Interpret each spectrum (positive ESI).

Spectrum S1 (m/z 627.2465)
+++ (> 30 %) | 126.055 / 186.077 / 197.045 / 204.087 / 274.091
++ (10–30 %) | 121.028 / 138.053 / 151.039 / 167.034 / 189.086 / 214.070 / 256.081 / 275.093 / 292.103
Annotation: Fragments with one fitting formula: 126.055 C6H8NO2+. Retention time: 0.8 min.

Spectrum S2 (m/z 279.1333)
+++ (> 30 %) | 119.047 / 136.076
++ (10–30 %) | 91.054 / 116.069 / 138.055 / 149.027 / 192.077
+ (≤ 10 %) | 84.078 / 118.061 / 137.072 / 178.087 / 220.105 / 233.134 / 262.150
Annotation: Ion C14H19N2O4+, likely [M+H]+ of C14H18N2O4; structure open. Likely class: Carboxylic acids and derivatives. Retention time: 1.0 min.
Peak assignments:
- 192.077 C11H12O3+•
- 138.055 C7H8NO2+
- 136.076 C8H10NO+
- 91.054 C7H7+

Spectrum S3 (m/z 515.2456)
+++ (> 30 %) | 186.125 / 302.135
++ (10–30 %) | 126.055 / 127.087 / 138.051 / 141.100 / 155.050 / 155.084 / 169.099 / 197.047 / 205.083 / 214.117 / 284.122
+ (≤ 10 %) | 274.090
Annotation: Ion C21H35N6O9+, likely [M+H]+ of C21H34N6O9; structure open. Likely class: Carboxylic acids and derivatives. A better scan would help confirm this. Retention time: 1.1 min.
Chance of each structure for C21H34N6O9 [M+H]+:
- CC(C)C(NC(=O)C(N)CC(N)=O)C(=O)N1CCCC1C(=O)NCC(=O)NC(CCC(=O)O)C(=O)O (in silico): 0.19
- other: 0.81
Peak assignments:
- 302.135 C12H20N3O6+
- 284.122 C12H18N3O5+
- 205.083 C8H9N6O+
- 197.047 C12H7NO2+•
- 127.087 C6H11N2O+
- 126.055 C6H8NO2+

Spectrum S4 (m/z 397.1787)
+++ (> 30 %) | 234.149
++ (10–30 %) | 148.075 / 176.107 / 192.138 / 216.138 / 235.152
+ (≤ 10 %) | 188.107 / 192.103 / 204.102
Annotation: Ion formula probably C19H29N2O5S+. Retention time: 2.0 min.
Peak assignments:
- 234.149 C14H20NO2+
- 216.138 C14H18NO+
- 204.102 C12H14NO2+
- 192.138 C12H18NO+
- 188.107 C12H14NO+
- 176.107 C11H14NO+
- 148.075 C9H10NO+

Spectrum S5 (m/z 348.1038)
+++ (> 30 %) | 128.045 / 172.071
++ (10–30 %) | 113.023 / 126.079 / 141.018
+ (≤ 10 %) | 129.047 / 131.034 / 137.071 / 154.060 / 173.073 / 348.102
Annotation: Likely Cc1ncc([N+](=O)[O-])n1CCOC1OC(C(=O)O)C(O)C(O)C1O or a close isomer (C12H17N3O9, [M+H]+). Retention time: 0.7 min.
Chance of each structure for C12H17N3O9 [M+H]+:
- Cc1ncc([N+](=O)[O-])n1CCOC1OC(C(=O)O)C(O)C(O)C1O: 0.77
- other: 0.23
Peak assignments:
- 348.102 C12H18N3O9+ precursor
- 172.071 C6H10N3O3+
- 154.060 C6H8N3O2+
- 141.018 C6H5O4+
- 137.071 C7H9N2O+
- 131.034 C5H7O4+
- 128.045 C4H6N3O2+
- 113.023 C5H5O3+

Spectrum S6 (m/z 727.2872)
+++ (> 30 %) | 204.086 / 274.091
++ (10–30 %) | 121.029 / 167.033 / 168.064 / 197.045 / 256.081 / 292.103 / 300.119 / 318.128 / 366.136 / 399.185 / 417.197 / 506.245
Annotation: Tentative formulas, best first: C28H47N4O18+ 0.71. Top candidate: [M+H]+ of C28H46N4O18. If C28H47N4O18+: fragments: 506.245 C19H40NO14+, 366.136 C9H24N3O12+, 300.119 C12H18N3O6+, 292.103 C11H18NO8+, 274.091 C11H16NO7+, 256.081 C11H14NO6+, 204.086 C8H14NO5+, 167.033 C8H7O4+, 121.029 C7H5O2+. Retention time: 0.7 min.

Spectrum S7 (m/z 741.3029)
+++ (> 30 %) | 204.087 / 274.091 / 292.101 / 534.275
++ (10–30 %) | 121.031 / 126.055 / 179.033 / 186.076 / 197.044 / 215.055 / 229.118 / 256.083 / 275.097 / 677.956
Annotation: Fragments with one fitting formula: 126.055 C6H8NO2+. Retention time: 1.3 min.

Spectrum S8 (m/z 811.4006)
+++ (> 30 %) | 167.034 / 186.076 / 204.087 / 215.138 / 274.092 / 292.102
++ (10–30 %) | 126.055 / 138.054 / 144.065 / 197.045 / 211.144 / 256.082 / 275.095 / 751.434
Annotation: Fragments with one fitting formula: 144.065 C6H10NO3+, 126.055 C6H8NO2+. Retention time: 1.9 min.

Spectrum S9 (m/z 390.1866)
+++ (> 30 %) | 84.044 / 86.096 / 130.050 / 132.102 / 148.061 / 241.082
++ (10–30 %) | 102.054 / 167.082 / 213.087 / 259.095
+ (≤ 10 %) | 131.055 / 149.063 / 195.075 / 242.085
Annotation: Tentatively Glu-Glu-Ile, CCC(C)C(NC(=O)C(CCC(=O)O)NC(=O)C(N)CCC(=O)O)C(=O)O or a related isomer (C16H27N3O8, [M+H]+). Retention time: 0.5 min.
Chance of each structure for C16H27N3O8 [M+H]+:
- Glu-Glu-Ile, CCC(C)C(NC(=O)C(CCC(=O)O)NC(=O)C(N)CCC(=O)O)C(=O)O: 0.13
- Glu-Glu-Leu, CC(C)CC(NC(=O)C(CCC(=O)O)NC(=O)C(N)CCC(=O)O)C(=O)O: 0.09
- other: 0.78
Peak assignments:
- 259.095 C15H15O4+
- 241.082 C10H13N2O5+
- 213.087 C9H13N2O4+
- 132.102 C6H14NO2+
- 130.050 C5H8NO3+
- 86.096 C5H12N+
- 84.044 C4H6NO+

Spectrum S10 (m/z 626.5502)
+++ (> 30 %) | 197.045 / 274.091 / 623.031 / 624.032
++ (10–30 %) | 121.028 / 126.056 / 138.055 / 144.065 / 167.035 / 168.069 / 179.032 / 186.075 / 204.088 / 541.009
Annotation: Fragments with one fitting formula: 144.065 C6H10NO3+, 138.055 C7H8NO2+. Retention time: 1.0 min.

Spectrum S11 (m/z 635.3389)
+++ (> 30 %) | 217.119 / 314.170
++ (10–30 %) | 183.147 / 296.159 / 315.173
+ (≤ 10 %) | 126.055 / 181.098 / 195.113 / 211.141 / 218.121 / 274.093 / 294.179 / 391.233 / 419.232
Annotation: Ion C30H47N6O9+, likely [M+H]+ of C30H46N6O9; structure open. Retention time: 1.9 min.
Chance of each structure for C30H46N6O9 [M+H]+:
- CC(C)CC(NC(=O)C1CCCN1C(=O)C1CCC(=O)N1)C(=O)N1CCCC1C(=O)N1CCCC1C(=O)NC(C(=O)O)C(C)O (in silico): 0.13
- CCC(C)C(NC(=O)C1CCCN1C(=O)C1CCC(=O)N1)C(=O)N1CCCC1C(=O)N1CCCC1C(=O)NC(C(=O)O)C(C)O (in silico): 0.03
- other: 0.84
Peak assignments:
- 314.170 C14H24N3O5+
- 296.159 C14H22N3O4+
- 195.113 C10H15N2O2+
- 181.098 C9H13N2O2+
- 126.055 C6H8NO2+

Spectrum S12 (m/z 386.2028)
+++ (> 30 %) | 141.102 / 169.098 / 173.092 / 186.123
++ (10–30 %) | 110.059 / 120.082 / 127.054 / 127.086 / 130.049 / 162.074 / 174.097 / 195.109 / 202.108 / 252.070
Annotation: Ion C16H28N5O6+, likely [M+H]+ of C16H27N5O6; structure open. A better scan would help confirm this. Retention time: 0.7 min.
Chance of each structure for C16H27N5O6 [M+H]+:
- CC(C)C(NC(=O)C(N)CC(N)=O)C(=O)N1CCCC1C(=O)NCC(=O)O (in silico): 0.17
- other: 0.83
Peak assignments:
- 195.109 C5H15N4O4+
- 186.123 C8H16N3O2+
- 173.092 C7H13N2O3+
- 141.102 C7H13N2O+
- 130.049 C5H8NO3+
- 127.086 C6H11N2O+
- 127.054 C10H7+
- 110.059 C6H8NO+

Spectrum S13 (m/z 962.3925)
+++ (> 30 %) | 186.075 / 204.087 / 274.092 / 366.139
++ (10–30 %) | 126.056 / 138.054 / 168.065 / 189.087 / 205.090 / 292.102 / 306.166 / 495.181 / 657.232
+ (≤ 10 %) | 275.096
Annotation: Fragments with one fitting formula: 168.065 C8H10NO3+. Retention time: 0.7 min.

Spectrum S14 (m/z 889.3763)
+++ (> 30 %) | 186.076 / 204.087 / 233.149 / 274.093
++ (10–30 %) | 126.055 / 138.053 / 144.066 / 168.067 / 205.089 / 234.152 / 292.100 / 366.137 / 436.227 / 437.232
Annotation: Ion formula probably C35H61N4O22+. Retention time: 1.2 min.
Peak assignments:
- 274.093 C11H16NO7+
- 233.149 C10H21N2O4+
- 204.087 C8H14NO5+
- 186.076 C8H12NO4+
- 144.066 C6H10NO3+
- 138.053 C5H6N4O+•
- 126.055 C6H8NO2+

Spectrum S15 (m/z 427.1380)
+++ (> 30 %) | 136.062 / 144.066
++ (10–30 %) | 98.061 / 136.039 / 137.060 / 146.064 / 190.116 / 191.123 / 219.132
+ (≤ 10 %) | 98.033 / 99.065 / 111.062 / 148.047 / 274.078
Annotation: Ion formula probably C16H23N6O6S+. Retention time: 1.2 min.
Chance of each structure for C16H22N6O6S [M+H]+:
- CC(=O)NC(CCSCC1OC(n2cnc3c(N)ncnc32)C(O)C1O)C(=O)O (in silico): 0.10
- other: 0.90
Peak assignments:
- 274.078 C8H12N5O6+
- 146.064 C6H12NOS+
- 144.066 C6H10NO3+
- 136.062 C5H6N5+
- 136.039 C7H6NO2+
- 98.061 C5H8NO+

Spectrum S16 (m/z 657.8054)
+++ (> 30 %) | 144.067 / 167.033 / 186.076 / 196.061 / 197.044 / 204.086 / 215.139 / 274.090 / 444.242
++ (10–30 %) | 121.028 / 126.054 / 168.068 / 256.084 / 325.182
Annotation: Unassigned. Retention time: 1.7 min.

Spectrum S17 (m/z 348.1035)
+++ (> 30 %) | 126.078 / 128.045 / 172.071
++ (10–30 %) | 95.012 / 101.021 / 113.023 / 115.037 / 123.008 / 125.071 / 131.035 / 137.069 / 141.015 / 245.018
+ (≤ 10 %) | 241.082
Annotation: Likely Cc1ncc([N+](=O)[O-])n1CCOC1OC(C(=O)O)C(O)C(O)C1O or a close isomer (C12H17N3O9, [M+H]+). Retention time: 0.5 min.
Chance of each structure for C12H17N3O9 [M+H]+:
- Cc1ncc([N+](=O)[O-])n1CCOC1OC(C(=O)O)C(O)C(O)C1O: 0.72
- other: 0.28
Peak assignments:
- 241.082 C10H13N2O5+
- 172.071 C6H10N3O3+
- 128.045 C4H6N3O2+
- 125.071 C6H9N2O+
- 113.023 C5H5O3+
- 95.012 C5H3O2+

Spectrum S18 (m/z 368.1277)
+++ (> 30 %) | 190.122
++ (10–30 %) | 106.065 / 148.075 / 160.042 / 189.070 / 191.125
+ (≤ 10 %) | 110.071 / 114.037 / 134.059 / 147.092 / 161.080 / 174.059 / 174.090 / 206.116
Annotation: Ion formula probably C16H22N3O5S+. Retention time: 1.7 min.
Chance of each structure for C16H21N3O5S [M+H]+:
- CC1(C)SC(C(NC(=O)C(N)c2ccccc2)C(=O)O)NC1C(=O)O: 0.39
- CC1(C)SC(C(NC(=O)C(N)c2ccccc2)C2OO2)NC1C(=O)O: 0.03
- CC(C)(S)C(N=CC(NC(=O)C(N)c1ccccc1)C(=O)O)C(=O)O (in silico): 0.03
- other: 0.55
Peak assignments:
- 206.116 C12H16NO2+
- 190.122 C12H16NO+
- 174.090 C11H12NO+
- 174.059 C7H12NO2S+
- 161.080 C7H13O4+
- 160.042 C6H10NO2S+
- 148.075 C9H10NO+
- 147.092 C9H11N2+
- 134.059 C8H8NO+
- 114.037 C5H8NS+
- 110.071 C5H8N3+
- 106.065 C7H8N+

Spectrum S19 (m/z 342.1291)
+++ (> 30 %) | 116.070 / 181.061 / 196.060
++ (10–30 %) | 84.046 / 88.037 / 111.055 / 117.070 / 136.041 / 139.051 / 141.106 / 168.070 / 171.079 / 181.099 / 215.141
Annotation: Ion formula probably C14H20N3O7+. Retention time: 0.8 min.
Peak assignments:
- 196.060 C9H10NO4+
- 181.061 C8H9N2O3+
- 171.079 C12H11O+
- 116.070 C5H10NO2+
- 111.055 C5H7N2O+

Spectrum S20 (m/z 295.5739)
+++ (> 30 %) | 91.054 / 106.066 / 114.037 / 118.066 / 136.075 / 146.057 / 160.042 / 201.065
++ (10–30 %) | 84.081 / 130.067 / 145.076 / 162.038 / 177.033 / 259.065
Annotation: Fragments with one fitting formula: 91.054 C7H7+, 84.081 C5H10N+. Often a marker: 91.054 (benzyl or tropylium), 84.081 (lysine or pipecolate immonium); isomers are possible. Retention time: 1.8 min.

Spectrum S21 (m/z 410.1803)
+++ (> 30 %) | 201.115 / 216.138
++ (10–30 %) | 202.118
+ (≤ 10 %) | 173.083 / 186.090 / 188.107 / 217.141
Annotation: Ion formula probably C20H28NO8+. A better scan would help confirm this. Retention time: 2.0 min.
Peak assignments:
- 216.138 C14H18NO+
- 201.115 C13H15NO+•
- 188.107 C12H14NO+
- 186.090 C12H12NO+

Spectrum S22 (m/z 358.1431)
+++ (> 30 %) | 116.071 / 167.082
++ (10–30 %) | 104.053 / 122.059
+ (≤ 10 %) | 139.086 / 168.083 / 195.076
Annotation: Ion C15H24N3O5S+, likely [M+H]+ of C15H23N3O5S; structure open. Retention time: 1.9 min.
Chance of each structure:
- CSCCC(NC(=O)C1CCC(=O)N1)C(=O)N1CCCC1C(=O)O as [M+H]+ (in silico): 0.20
- Glu-Met-Pro, CSCCC(NC(=O)C(N)CCC(=O)O)C(=O)N1CCCC1C(=O)O as [M+H-H2O]+: 0.04
- other: 0.76
Peak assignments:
- 195.076 C9H11N2O3+
- 167.082 C8H11N2O2+
- 139.086 C7H11N2O+
- 122.059 C7H8NO+
- 116.071 C5H10NO2+
- 104.053 C4H10NS+

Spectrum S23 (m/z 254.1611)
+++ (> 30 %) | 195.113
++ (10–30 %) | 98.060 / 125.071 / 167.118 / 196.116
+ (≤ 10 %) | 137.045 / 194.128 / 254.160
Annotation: Tentatively Verpacamide A, NC(N)=NCCCC1NC(=O)C2CCCN2C1=O or a related isomer (C11H19N5O2, [M+H]+). Retention time: 0.6 min.
Chance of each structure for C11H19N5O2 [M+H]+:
- Verpacamide A, NC(N)=NCCCC1NC(=O)C2CCCN2C1=O: 0.68
- other: 0.32
Peak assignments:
- 254.160 C11H20N5O2+ precursor
- 195.113 C10H15N2O2+ loss of CH5N3
- 194.128 C10H16N3O+ loss of CH4N2O
- 167.118 C9H15N2O+ loss of C2H5N3O
- 137.045 C5H5N4O+
- 125.071 C6H9N2O+
- 98.060 C5H8NO+

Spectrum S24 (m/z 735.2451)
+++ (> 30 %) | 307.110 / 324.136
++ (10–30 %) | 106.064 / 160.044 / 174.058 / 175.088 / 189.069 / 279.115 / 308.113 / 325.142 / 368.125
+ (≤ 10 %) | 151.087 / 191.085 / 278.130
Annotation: Ion formula probably C32H43N6O10S2+. Retention time: 1.4 min.
Chance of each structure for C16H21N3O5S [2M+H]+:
- CC1(C)SC(C(NC(=O)C(N)c2ccccc2)C(=O)O)NC1C(=O)O: 0.30
- other: 0.70
Peak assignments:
- 174.058 C7H12NO2S+
- 151.087 C8H11N2O+

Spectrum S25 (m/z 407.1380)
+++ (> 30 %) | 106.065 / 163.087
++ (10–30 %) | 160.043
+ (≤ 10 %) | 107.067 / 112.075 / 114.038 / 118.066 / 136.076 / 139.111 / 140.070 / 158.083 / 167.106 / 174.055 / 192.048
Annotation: Tentatively CC1(C)SC2C(NC(=O)C(NC(=O)CN)c3ccccc3)C(=O)N2C1C(=O)O or a related isomer (C18H22N4O5S, [M+H]+). Retention time: 1.9 min.
Chance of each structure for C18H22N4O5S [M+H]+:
- CC1(C)SC2C(NC(=O)C(NC(=O)CN)c3ccccc3)C(=O)N2C1C(=O)O: 0.38
- CNC(=O)NC(C(=O)NC1C(=O)N2C1SC(C)(C)C2C(=O)O)c1ccccc1: 0.07
- other: 0.55
Peak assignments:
- 174.055 C10H8NO2+
- 167.106 C10H15O2+
- 163.087 C9H11N2O+
- 160.043 C6H10NO2S+
- 140.070 C7H10NO2+
- 139.111 C9H15O+
- 136.076 C8H10NO+
- 114.038 C5H8NS+
- 112.075 C6H10NO+
- 106.065 C7H8N+

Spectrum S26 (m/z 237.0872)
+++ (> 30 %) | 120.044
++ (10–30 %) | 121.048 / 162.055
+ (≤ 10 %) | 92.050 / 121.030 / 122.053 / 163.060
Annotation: Tentatively 2-[(4-acetamidobenzoyl)amino]acetic acid, CC(=O)Nc1ccc(C(=O)NCC(=O)O)cc1 (C11H12N2O4, [M+H]+). Likely class: Benzene and substituted derivatives. A better scan would help confirm this. Retention time: 1.6 min.
Chance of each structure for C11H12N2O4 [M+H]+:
- 2-[(4-acetamidobenzoyl)amino]acetic acid, CC(=O)Nc1ccc(C(=O)NCC(=O)O)cc1: 0.68
- other: 0.32
Peak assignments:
- 162.055 C9H8NO2+ loss of C2H5NO2
- 120.044 C7H6NO+
- 92.050 C6H6N+

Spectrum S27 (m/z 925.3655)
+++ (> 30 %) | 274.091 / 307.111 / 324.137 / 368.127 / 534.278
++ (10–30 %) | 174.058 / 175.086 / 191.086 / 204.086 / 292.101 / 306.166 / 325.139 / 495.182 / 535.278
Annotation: No confident match or formula. Retention time: 1.6 min.

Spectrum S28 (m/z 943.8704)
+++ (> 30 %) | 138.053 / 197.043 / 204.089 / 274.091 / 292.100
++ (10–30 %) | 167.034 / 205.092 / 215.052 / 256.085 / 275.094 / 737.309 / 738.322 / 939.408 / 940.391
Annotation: Unknown. Retention time: 1.4 min.

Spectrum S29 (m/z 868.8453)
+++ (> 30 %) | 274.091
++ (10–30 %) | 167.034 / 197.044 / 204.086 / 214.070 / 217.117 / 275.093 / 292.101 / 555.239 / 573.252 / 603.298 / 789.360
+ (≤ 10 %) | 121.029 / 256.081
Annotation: Unknown. Retention time: 0.9 min.

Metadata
Organism: Mus musculus
Acquired on: impact
Material: feces
Genotype: ApoE knockout
Title: ApoE-Knockout Mice Hypoxia Antibiotics
MassIVE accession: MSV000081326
